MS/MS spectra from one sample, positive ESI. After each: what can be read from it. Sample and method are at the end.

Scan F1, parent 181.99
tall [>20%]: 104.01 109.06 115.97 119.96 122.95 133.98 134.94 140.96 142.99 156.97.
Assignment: Likely inorganic or metal-containing ion. (p = 0.65). Elutes at 335 s.

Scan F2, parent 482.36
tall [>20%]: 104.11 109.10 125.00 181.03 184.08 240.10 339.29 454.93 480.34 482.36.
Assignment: Ion formula probably C24H53NO6P+. This ion alone may not settle the call. Elutes at 387 s.

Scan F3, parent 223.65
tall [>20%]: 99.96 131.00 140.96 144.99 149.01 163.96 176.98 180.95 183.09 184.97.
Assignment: Likely inorganic or metal-containing ion. (p = 0.65). Elutes at 455 s.

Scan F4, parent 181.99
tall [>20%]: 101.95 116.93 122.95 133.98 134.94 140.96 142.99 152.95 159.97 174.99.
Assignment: Likely inorganic or metal-containing ion. (p = 0.65). Elutes at 395 s.

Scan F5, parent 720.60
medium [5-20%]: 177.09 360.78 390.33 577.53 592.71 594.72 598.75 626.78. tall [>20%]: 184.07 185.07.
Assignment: A weak lead: PC O-32:0, C40H82NO7P, [M+H]+. A better scan would help confirm this. (p = 0.68). Elutes at 463 s.

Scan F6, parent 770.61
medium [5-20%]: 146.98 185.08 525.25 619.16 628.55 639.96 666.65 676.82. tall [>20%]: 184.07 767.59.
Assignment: Ion formula probably C44H85NO7P+. A better scan would help confirm this. Elutes at 398 s.

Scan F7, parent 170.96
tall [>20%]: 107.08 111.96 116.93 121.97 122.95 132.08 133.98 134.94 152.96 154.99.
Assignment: Likely inorganic or metal-containing ion. (p = 0.65). Elutes at 332 s.

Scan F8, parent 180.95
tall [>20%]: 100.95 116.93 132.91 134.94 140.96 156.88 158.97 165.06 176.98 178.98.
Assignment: Likely inorganic or metal-containing ion. (p = 0.65). Elutes at 418 s.

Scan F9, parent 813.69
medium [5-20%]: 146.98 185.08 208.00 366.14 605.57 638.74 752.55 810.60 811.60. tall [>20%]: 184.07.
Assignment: Ion formula probably C47H94N2O6P+. Elutes at 487 s.

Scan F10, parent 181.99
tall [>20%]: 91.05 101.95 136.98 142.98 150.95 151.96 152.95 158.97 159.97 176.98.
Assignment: Likely inorganic or metal-containing ion. (p = 0.65). Elutes at 438 s.

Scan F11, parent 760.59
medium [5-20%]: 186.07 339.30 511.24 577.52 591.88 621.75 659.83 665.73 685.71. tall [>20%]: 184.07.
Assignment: Ion formula probably C42H83NO8P+. Elutes at 417 s.

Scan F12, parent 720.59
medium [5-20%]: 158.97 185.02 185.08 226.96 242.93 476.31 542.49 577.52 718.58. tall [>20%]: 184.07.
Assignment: Probably PC O-32:0, C40H82NO7P, as [M+H]+. (p = 0.74). Elutes at 529 s.

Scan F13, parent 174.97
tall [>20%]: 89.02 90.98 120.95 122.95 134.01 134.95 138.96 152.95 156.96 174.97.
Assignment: Likely inorganic or metal-containing ion. (p = 0.65). Elutes at 391 s.

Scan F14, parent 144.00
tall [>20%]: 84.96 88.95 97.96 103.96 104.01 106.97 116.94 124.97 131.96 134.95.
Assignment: Likely inorganic or metal-containing ion. (p = 0.65). Elutes at 327 s.

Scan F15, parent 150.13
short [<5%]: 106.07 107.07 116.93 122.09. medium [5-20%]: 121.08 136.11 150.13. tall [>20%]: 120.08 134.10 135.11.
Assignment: Composition C10H16N+; not identified further. Elutes at 403 s.

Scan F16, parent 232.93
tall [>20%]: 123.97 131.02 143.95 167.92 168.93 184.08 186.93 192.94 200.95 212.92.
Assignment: Likely inorganic or metal-containing ion. (p = 0.65). Elutes at 320 s.

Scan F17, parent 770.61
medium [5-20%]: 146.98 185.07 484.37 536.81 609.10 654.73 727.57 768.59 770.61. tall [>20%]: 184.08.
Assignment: C44H85NO7P+; most likely C44H84NO7P as [M+H]+. No structure assigned. Class: Glycerophospholipids. (p = 0.74). Elutes at 430 s.

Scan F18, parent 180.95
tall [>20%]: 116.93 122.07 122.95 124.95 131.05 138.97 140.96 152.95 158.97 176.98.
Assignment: Likely inorganic or metal-containing ion. (p = 0.65). Elutes at 331 s.

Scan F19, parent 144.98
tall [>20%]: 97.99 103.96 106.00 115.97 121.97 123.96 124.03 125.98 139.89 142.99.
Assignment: Likely inorganic or metal-containing ion. (p = 0.65). Elutes at 463 s.

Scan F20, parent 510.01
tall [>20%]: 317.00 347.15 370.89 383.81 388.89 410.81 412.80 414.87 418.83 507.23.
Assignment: Likely inorganic or metal-containing ion. (p = 0.65). Elutes at 315 s.

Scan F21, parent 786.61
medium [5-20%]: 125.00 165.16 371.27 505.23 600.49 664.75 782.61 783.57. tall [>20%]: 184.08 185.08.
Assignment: Ion formula probably C44H85NO8P+. A better scan would help confirm this. Elutes at 435 s.

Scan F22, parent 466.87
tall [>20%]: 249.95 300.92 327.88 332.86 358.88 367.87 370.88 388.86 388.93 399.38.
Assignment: Likely inorganic or metal-containing ion. (p = 0.65). Elutes at 318 s.

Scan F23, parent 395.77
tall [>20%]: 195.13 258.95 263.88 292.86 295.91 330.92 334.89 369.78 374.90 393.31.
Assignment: Likely inorganic or metal-containing ion. (p = 0.65). Elutes at 433 s.

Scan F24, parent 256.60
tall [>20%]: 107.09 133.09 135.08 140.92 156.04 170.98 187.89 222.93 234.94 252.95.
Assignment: Likely inorganic or metal-containing ion. (p = 0.65). Elutes at 349 s.

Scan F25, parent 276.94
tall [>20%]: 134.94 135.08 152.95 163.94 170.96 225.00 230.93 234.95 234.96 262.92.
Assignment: Likely inorganic or metal-containing ion. (p = 0.65). Elutes at 343 s.

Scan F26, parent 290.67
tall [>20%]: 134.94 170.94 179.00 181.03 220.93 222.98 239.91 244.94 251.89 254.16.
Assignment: Likely inorganic or metal-containing ion. (p = 0.65). Elutes at 413 s.

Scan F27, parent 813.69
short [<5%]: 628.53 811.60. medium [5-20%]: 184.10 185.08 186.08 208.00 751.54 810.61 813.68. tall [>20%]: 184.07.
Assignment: Probably SM 42:2;O2, C47H93N2O6P, as [M+H]+. (p = 0.74). Elutes at 510 s.

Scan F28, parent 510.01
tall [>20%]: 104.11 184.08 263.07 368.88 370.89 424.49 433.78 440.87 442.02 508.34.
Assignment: Likely inorganic or metal-containing ion. (p = 0.65). Elutes at 369 s.

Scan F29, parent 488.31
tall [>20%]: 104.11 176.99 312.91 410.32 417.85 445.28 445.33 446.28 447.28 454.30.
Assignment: Ion formula probably C23H48NNaO6P+. This ion alone may not settle the call. Elutes at 417 s.

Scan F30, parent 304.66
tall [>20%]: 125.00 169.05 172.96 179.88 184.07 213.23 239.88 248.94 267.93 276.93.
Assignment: Likely inorganic or metal-containing ion. (p = 0.65). Elutes at 374 s.

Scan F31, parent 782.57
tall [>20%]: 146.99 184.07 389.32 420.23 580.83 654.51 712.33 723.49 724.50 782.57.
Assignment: A weak lead: PC 36:4, C44H80NO8P, [M+H]+. Elutes at 437 s.

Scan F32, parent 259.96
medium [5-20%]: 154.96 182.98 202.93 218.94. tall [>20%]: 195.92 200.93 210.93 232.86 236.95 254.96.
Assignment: Likely inorganic or metal-containing ion. (p = 0.65). Elutes at 419 s.

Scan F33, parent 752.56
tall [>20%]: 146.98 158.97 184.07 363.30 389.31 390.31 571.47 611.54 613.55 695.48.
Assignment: Ion formula probably C43H79NO7P+. Elutes at 522 s.

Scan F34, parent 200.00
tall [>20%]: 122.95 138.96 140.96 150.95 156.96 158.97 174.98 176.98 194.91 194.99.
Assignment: Likely inorganic or metal-containing ion. (p = 0.80). Elutes at 434 s.

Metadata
Sample origin: Homo sapiens
Mass spectrometer: maXis
Preparation in this study: Sputum extracted sequentially with ethyl acetate then methanol, dried, redissolved in methanol. Bruker maXis qTOF, water/acetonitrile gradient with 0.1% formic acid, positive mode data-dependent MS/MS.
Study design: Longitudinal sputum samples from a single cystic fibrosis patient over about four years, covering four pulmonary exacerbation events. The study asks whether lipids and other metabolites track exacerbation, treatment and stable states in this individual.
Method: maXis qTOF, positive mode
Material: sputum
Clinical group: cystic fibrosis
Extract: ethyl acetate then methanol
Data set: 4y longitudinal
Tags: cystic fibrosis, sputum
